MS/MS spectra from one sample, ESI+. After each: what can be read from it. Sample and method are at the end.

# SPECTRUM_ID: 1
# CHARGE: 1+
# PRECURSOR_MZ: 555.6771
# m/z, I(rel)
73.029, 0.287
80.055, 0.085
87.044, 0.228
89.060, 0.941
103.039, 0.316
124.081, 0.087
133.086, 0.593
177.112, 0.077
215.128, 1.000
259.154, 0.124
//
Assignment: Fragments with one fitting formula: 133.086 C6H13O3+, 103.039 C4H7O3+, 89.060 C4H9O2+, 87.044 C4H7O2+, 73.029 C3H5O2+. Elutes at 4.0 min.

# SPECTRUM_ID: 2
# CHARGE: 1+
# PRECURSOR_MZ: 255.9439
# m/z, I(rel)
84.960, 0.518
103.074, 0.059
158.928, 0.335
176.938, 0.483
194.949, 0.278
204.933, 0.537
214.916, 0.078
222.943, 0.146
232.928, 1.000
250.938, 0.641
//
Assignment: Reads as inorganic or metal-containing ion. Confidence 0.80. Elutes at 4.1 min.

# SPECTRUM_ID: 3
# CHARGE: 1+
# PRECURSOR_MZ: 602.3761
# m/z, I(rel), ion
73.029, 0.060, C3H5O2+
83.097, 0.062, 
87.044, 0.095, C4H7O2+
89.060, 0.562, C4H9O2+
97.863, 0.054, 
133.086, 0.337, C6H13O3+
215.128, 1.000, C11H19O4+
231.008, 0.056, 
259.153, 0.084, C13H23O5+
303.179, 0.093, 
//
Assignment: Tentative composition C27H56NO13+. Confidence 0.66. Elutes at 4.1 min.
Ranked candidates for C27H52O13 [M+NH4]+: O=C(O)CCCCCCCC(=O)OCCOCCOCCOCCOCCOCCOCCOCCOCCO (in silico), p=6%; C#CCOCCOCCOCCOCCOCCOCCOCCOCCOCCOCCOCCOCCO, p=5%; none of these, p=89%

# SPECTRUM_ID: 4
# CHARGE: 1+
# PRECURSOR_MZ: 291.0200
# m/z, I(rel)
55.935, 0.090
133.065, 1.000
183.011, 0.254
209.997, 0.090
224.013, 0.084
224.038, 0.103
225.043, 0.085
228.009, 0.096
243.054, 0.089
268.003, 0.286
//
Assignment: Likely iron adduct ion: FeC13H12N2ONa+. Confidence 0.62. Elutes at 4.1 min.

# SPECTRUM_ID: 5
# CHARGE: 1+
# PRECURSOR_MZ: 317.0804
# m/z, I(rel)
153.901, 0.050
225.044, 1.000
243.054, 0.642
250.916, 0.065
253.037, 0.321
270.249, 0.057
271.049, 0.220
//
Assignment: Reads as siloxane background ion. Confidence 0.95. Elutes at 4.2 min.

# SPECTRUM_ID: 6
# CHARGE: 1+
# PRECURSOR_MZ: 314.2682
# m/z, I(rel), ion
81.070, 0.059, C6H9+
84.960, 0.075, 
109.101, 0.076, C8H13+
114.128, 1.000, C7H16N+
146.123, 0.059, 
149.060, 0.376, 
200.164, 0.096, C11H22NO2+
232.928, 0.081, 
277.215, 0.061, 
314.269, 0.109, C18H36NO3+ (precursor)
//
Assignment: Ion formula C18H36NO3+; adduct and structure open. This scan alone may not settle the call. Confidence 0.93. Elutes at 4.4 min.

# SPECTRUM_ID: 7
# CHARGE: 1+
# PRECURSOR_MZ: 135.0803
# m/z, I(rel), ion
71.029, 0.091, 
91.000, 0.038, 
91.054, 0.179, C7H7+ (loss of C2H4O)
100.006, 0.039, 
105.070, 0.105, C8H9+ (loss of CH2O)
107.085, 1.000, C8H11+ (loss of CO)
109.065, 0.045, C7H9O+ (loss of C2H2)
109.076, 0.031, 
135.080, 0.099, C9H11O+ (precursor)
//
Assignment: Ion C9H11O+, likely [M+H]+ of C9H10O; structure open. Class: Benzene and substituted derivatives. Confidence 0.86. Elutes at 4.6 min.
Ranked candidates for C9H10O [M+H]+: 3,4-Dimethylbenzaldehyde, Cc1ccc(C=O)cc1C, p=15%; 2,4-Dimethylbenzaldehyde, Cc1ccc(C=O)c(C)c1, p=7%; 3,5-Dimethylbenzaldehyde, Cc1cc(C)cc(C=O)c1, p=4%; none of these, p=74%

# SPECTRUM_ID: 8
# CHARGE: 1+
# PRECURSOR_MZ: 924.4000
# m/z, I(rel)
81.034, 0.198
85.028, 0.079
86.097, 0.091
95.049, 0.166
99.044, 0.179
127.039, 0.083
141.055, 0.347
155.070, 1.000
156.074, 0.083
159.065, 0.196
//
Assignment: Fragments with one fitting formula: 159.065 C7H11O4+, 155.070 C8H11O3+, 141.055 C7H9O3+, 99.044 C5H7O2+, 95.049 C6H7O+, 86.097 C5H12N+, 85.028 C4H5O2+, 81.034 C5H5O+. Elutes at 4.7 min.

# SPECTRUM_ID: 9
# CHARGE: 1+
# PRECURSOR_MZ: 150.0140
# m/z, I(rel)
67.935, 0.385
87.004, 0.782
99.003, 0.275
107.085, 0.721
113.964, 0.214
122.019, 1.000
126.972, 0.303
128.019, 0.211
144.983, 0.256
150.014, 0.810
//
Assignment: Neutral losses: CO to 122.019. Elutes at 4.7 min.

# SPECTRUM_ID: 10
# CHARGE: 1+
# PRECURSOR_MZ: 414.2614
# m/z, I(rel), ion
71.086, 0.188, C5H11+
85.101, 0.334, C6H13+
89.060, 0.326, C4H9O2+
125.000, 0.211, C2H6O4P+
133.086, 0.298, C6H13O3+
155.070, 0.083, C8H11O3+
169.026, 0.059, C4H10O5P+
231.062, 0.563, C6H16O7P+
371.219, 1.000, C16H36O7P+ (loss of C2H5N)
414.262, 0.109, C18H41NO7P+ (precursor)
//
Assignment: Tentative composition C18H41NO7P+. Confidence 0.83. Elutes at 4.7 min.

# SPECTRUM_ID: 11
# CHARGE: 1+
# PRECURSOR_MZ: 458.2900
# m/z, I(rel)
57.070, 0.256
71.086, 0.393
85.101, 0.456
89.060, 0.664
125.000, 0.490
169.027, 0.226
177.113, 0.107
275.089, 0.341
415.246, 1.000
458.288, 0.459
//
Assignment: Fragments with one fitting formula: 89.060 C4H9O2+, 85.101 C6H13+, 71.086 C5H11+, 57.070 C4H9+. Elutes at 4.8 min.

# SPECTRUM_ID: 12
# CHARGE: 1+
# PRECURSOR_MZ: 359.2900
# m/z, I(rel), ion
70.065, 0.241, C4H8N+
115.087, 1.000, C5H11N2O+
116.071, 0.051, C5H10NO2+
157.097, 0.038, 
163.076, 0.061, C10H11O2+
305.259, 0.033, 
323.269, 0.063, C19H35N2O2+ (loss of 2 H2O)
341.279, 0.118, C19H37N2O3+ (loss of H2O)
359.292, 0.060, C19H39N2O4+ (precursor)
//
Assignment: Likely 3-hydroxytetradecanoyl ornithine, CCCCCCCCCCCC(O)CC(=O)NC(CCCN)C(=O)O or a close isomer (C19H38N2O4, [M+H]+). Class: Carboxylic acids and derivatives. Confidence 0.83. Elutes at 4.8 min.
Ranked candidates for C19H38N2O4 [M+H]+: 3-hydroxytetradecanoyl ornithine, CCCCCCCCCCCC(O)CC(=O)NC(CCCN)C(=O)O, p=83%; none of these, p=17%

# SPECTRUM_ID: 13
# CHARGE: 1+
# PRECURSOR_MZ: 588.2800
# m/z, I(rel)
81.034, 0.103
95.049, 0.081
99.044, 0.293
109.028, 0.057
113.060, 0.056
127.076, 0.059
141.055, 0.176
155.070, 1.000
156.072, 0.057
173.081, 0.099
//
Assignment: Candidate ion formulas, none certain: C31H42NO10+ 0.75. Top candidate: [M+NH4]+ of C31H38O10. If C31H42NO10+: fragment formulas: 173.081 C8H13O4+, 155.070 C8H11O3+, 141.055 C7H9O3+, 127.076 C7H11O2+, 113.060 C6H9O2+, 109.028 C6H5O2+, 99.044 C5H7O2+, 95.049 C6H7O+, 81.034 C5H5O+. Elutes at 4.9 min.

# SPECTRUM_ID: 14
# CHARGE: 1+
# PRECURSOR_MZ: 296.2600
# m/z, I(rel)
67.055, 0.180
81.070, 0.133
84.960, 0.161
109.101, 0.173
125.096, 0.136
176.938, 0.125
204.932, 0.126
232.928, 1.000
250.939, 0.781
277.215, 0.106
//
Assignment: Reads as inorganic or metal-containing ion. Confidence 0.80. Elutes at 4.9 min.

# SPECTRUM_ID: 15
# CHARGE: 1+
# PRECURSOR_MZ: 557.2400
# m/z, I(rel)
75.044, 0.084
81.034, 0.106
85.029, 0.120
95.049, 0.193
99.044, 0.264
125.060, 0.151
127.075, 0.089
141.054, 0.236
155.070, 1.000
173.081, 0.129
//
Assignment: Candidate ion formulas, none certain: C30H37O10+ 0.20. Fragments with one fitting formula: 155.070 C8H11O3+, 141.054 C7H9O3+, 127.075 C7H11O2+, 125.060 C7H9O2+, 99.044 C5H7O2+, 95.049 C6H7O+, 85.029 C4H5O2+, 81.034 C5H5O+, 75.044 C3H7O2+. Elutes at 5.0 min.

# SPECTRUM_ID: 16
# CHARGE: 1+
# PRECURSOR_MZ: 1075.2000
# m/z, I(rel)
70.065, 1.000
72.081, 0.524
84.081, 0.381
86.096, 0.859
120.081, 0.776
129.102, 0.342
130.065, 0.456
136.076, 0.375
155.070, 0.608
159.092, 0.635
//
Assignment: Fragments with one fitting formula: 159.092 C10H11N2+, 155.070 C8H11O3+, 136.076 C8H10NO+, 130.065 C9H8N+, 129.102 C6H13N2O+, 120.081 C8H10N+, 86.096 C5H12N+, 84.081 C5H10N+, 72.081 C4H10N+, 70.065 C4H8N+. Elutes at 5.0 min.

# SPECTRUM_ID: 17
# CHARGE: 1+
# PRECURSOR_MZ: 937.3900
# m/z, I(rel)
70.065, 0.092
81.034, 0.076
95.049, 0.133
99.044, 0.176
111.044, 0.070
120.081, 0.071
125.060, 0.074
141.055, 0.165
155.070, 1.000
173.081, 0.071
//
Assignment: Fragments with one fitting formula: 155.070 C8H11O3+, 141.055 C7H9O3+, 125.060 C7H9O2+, 120.081 C8H10N+, 111.044 C6H7O2+, 99.044 C5H7O2+, 95.049 C6H7O+, 81.034 C5H5O+, 70.065 C4H8N+. Elutes at 5.1 min.

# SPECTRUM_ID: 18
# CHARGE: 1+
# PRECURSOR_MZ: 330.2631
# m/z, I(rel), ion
67.055, 0.223, C5H7+
97.101, 0.128, C7H13+
107.085, 0.141, C8H11+
109.101, 0.218, C8H13+
125.096, 0.147, C8H13O+
135.117, 0.137, C10H15+
141.054, 0.143, C7H9O3+
189.112, 0.233, C9H17O4+
259.205, 0.115, C18H27O+ (loss of H9NO3)
277.216, 1.000, C18H29O2+ (loss of 2 H2O + NH3)
//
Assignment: Tentative composition C18H36NO4+. This scan alone may not settle the call. Confidence 0.65. Elutes at 5.2 min.
Ranked candidates for C18H32O4 [M+NH4]+: 9-[(Z)-non-2-enoxy]-9-oxononanoic acid, CCCCCCC=CCOC(=O)CCCCCCCC(=O)O, p=26%; none of these, p=74%

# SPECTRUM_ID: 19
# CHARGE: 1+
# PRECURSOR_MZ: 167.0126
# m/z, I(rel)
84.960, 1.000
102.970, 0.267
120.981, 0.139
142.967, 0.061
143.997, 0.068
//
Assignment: Reads as inorganic or metal-containing ion. Confidence 0.80. Elutes at 5.2 min.

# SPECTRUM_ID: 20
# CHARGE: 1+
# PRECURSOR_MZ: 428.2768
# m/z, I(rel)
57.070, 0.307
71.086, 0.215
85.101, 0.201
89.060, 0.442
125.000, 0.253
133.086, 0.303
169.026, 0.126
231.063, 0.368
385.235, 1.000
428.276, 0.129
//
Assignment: Candidate ion formulas, none certain: C19H43NO7P+ 0.61. Top candidate: [M+H]+ of C19H42NO7P. If C19H43NO7P+: assigned ions: 385.235 C17H38O7P+, 231.063 C6H16O7P+, 169.026 C4H10O5P+, 133.086 C6H13O3+, 125.000 C2H6O4P+, 89.060 C4H9O2+, 85.101 C6H13+, 71.086 C5H11+, 57.070 C4H9+. Elutes at 5.2 min.

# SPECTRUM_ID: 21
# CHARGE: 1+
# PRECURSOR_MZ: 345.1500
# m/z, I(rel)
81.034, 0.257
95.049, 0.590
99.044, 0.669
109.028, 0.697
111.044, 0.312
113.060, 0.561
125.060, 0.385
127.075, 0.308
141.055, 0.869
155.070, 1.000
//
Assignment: Fragments with one fitting formula: 155.070 C8H11O3+, 141.055 C7H9O3+, 127.075 C7H11O2+, 125.060 C7H9O2+, 113.060 C6H9O2+, 111.044 C6H7O2+, 109.028 C6H5O2+, 99.044 C5H7O2+, 95.049 C6H7O+, 81.034 C5H5O+. Elutes at 5.3 min.

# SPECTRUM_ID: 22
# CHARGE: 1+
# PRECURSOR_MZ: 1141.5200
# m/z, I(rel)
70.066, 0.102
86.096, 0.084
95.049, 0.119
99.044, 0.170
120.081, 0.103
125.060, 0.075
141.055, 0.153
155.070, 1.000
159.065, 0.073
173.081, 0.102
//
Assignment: Fragments with one fitting formula: 155.070 C8H11O3+, 141.055 C7H9O3+, 125.060 C7H9O2+, 120.081 C8H10N+, 99.044 C5H7O2+, 95.049 C6H7O+, 86.096 C5H12N+, 70.066 C4H8N+. Elutes at 5.3 min.

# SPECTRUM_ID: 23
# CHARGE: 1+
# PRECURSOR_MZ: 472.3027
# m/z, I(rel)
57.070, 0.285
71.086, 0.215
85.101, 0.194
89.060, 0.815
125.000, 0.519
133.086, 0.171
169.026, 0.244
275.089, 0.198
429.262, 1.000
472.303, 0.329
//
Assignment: Candidate ion formulas, none certain: C21H47NO8P+ 0.36. Fragments with one fitting formula: 133.086 C6H13O3+, 89.060 C4H9O2+, 85.101 C6H13+, 71.086 C5H11+, 57.070 C4H9+. Elutes at 5.4 min.

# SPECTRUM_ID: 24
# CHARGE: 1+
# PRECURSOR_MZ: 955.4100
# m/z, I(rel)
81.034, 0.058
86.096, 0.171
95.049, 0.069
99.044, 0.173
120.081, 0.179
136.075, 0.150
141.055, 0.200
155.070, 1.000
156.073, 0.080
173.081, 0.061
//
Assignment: Fragments with one fitting formula: 155.070 C8H11O3+, 141.055 C7H9O3+, 136.075 C8H10NO+, 120.081 C8H10N+, 99.044 C5H7O2+, 95.049 C6H7O+, 86.096 C5H12N+, 81.034 C5H5O+. Elutes at 5.4 min.

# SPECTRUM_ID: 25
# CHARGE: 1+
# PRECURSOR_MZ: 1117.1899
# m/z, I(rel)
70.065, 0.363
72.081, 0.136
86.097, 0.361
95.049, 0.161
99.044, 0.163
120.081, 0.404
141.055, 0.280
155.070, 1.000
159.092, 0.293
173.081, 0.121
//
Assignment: Fragments with one fitting formula: 159.092 C10H11N2+, 155.070 C8H11O3+, 141.055 C7H9O3+, 120.081 C8H10N+, 99.044 C5H7O2+, 95.049 C6H7O+, 86.097 C5H12N+, 72.081 C4H10N+, 70.065 C4H8N+. Elutes at 5.4 min.

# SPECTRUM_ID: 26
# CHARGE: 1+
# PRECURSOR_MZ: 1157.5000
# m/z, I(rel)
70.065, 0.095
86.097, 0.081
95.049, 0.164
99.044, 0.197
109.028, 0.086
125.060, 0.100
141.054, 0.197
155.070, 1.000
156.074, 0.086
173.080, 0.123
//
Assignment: Fragments with one fitting formula: 155.070 C8H11O3+, 125.060 C7H9O2+, 109.028 C6H5O2+, 99.044 C5H7O2+, 95.049 C6H7O+, 86.097 C5H12N+, 70.065 C4H8N+. Elutes at 5.4 min.

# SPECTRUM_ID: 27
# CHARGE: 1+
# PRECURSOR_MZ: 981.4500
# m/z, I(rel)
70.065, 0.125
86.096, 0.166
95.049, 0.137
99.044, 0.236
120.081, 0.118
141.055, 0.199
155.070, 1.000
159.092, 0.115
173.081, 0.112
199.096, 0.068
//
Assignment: Fragments with one fitting formula: 159.092 C10H11N2+, 155.070 C8H11O3+, 141.055 C7H9O3+, 120.081 C8H10N+, 99.044 C5H7O2+, 95.049 C6H7O+, 86.096 C5H12N+, 70.065 C4H8N+. Elutes at 5.4 min.

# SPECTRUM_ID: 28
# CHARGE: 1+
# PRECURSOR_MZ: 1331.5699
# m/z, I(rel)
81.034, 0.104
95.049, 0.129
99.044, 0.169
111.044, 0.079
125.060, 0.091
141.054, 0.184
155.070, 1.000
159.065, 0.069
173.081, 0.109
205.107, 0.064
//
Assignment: Fragments with one fitting formula: 155.070 C8H11O3+, 141.054 C7H9O3+, 125.060 C7H9O2+, 111.044 C6H7O2+, 99.044 C5H7O2+, 95.049 C6H7O+, 81.034 C5H5O+. Elutes at 5.4 min.

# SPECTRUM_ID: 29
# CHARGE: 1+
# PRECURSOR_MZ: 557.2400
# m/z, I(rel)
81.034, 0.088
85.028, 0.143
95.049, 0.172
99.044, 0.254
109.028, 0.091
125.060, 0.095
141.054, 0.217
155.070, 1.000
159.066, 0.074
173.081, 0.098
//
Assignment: Candidate ion formulas, none certain: C30H37O10+ 0.21. Fragments with one fitting formula: 155.070 C8H11O3+, 141.054 C7H9O3+, 125.060 C7H9O2+, 109.028 C6H5O2+, 99.044 C5H7O2+, 95.049 C6H7O+, 85.028 C4H5O2+, 81.034 C5H5O+. Elutes at 5.5 min.

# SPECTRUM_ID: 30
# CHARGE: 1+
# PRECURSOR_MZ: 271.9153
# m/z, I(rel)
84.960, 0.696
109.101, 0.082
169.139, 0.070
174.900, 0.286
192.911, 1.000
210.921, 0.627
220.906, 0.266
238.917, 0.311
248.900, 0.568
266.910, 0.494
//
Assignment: Reads as inorganic or metal-containing ion. Confidence 0.80. Elutes at 5.6 min.

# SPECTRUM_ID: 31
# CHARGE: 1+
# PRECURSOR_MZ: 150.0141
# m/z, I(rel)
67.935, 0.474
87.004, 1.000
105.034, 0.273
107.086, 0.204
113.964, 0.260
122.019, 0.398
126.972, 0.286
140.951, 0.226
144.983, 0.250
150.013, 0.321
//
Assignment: Neutral losses: CO to 122.019. Elutes at 6.1 min.

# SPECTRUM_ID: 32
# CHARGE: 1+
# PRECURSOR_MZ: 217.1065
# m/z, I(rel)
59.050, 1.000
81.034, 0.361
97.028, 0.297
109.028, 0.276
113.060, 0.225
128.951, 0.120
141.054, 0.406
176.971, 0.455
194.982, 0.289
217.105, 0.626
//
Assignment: Fragments with one fitting formula: 141.054 C7H9O3+, 113.060 C6H9O2+, 97.028 C5H5O2+, 81.034 C5H5O+, 59.050 C3H7O+. Elutes at 6.1 min.

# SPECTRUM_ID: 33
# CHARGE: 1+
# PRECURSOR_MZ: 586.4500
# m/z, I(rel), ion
57.070, 0.356, C4H9+
71.086, 0.216, C5H11+
85.101, 0.464, C6H13+
87.044, 0.052, C4H7O2+
89.060, 1.000, C4H9O2+
117.091, 0.054, C6H13O2+
133.086, 0.722, C6H13O3+
155.070, 0.146, C8H11O3+
156.074, 0.060, 
177.113, 0.095, C8H17O4+
//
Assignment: [M+NH4]+ of C29H60O10; a weak lead is CCCCCCCCCCCOCCOCCOCCOCCOCCOCCOCCOCCOCCO or something close to it. Class: Organooxygen compounds. Confidence 0.52. Elutes at 6.2 min.
Ranked candidates for C29H60O10 [M+NH4]+: CCCCCCCCCCCOCCOCCOCCOCCOCCOCCOCCOCCOCCO, p=52%; none of these, p=48%

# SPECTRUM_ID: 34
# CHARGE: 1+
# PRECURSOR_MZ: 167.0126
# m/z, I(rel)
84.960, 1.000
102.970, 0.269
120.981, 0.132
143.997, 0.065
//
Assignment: Reads as inorganic or metal-containing ion. Confidence 0.80. Elutes at 6.2 min.

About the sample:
Sample origin: Homo sapiens
Mass spectrometer: Q Exactive
Preparation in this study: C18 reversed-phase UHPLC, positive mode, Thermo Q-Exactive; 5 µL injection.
Time: waking
Method: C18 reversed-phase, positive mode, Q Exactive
Dataset: SEED - - part 1 Jan 2018
Tags: SEED, Human
